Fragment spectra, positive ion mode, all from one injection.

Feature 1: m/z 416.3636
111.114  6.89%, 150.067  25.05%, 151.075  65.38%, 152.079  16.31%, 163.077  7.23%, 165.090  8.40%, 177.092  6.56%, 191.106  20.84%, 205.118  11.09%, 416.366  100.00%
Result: By mass alone: 151.075 C9H11O2+. RT 564 s.

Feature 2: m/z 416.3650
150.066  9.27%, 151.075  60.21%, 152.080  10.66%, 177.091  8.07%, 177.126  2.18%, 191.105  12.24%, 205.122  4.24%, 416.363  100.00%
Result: By mass alone: 151.075 C9H11O2+. Ranked ion formulas (unconfirmed): C24H51NO2P+ (score 0.09, explains 60%). RT 567 s.

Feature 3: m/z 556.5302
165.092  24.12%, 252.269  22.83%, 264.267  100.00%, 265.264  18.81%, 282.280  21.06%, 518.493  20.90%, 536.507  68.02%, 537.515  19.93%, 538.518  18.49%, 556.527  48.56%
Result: Likely the lipid Cer 34:0;O3 (C34H69NO4, [M+H]+). RT 572 s.

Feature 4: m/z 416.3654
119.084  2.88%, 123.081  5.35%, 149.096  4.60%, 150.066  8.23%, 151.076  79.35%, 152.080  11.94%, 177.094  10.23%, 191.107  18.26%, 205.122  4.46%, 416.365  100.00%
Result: By mass alone: 149.096 C10H13O+, 123.081 C8H11O+. Ranked ion formulas (unconfirmed): C24H51NO2P+ (score 0.12, explains 45%). RT 565 s.

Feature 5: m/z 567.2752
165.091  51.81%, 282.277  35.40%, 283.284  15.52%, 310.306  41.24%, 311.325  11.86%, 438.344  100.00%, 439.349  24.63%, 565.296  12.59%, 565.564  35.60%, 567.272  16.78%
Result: Tentative composition C27H44NaO11+. The call may need more than this one scan. Much of the strong signal is not assigned to this ion. RT 567 s.

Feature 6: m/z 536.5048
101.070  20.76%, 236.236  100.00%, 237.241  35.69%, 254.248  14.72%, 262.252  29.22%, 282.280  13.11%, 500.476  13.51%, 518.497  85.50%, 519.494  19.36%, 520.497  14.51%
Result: Composition C34H66NO3+; not identified further. This scan alone may not settle the call. RT 564 s.

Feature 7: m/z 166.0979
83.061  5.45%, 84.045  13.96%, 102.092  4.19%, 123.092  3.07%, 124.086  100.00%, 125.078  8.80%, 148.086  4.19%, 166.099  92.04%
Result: Neutral losses: C2H2O to 124.086. Ranked ion formulas (unconfirmed): C8H12N3O+ (score 0.54, explains 52%). The first would be C8H11N3O as [M+H]+. Under C8H12N3O+: main product ions: 148.086 C8H10N3+, 124.086 C6H10N3+, 83.061 C4H7N2+. RT 564 s.

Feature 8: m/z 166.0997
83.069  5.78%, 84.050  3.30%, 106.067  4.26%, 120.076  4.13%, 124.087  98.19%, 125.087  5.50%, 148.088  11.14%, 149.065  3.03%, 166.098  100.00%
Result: Neutral losses: H2O to 148.088. RT 571 s.

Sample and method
Species: Homo sapiens
Mass spectrometer: maXis impact HD
Sample: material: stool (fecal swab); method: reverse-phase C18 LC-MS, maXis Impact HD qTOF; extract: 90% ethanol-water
Project: American Gut Phase 1 - Metabolomics
MassIVE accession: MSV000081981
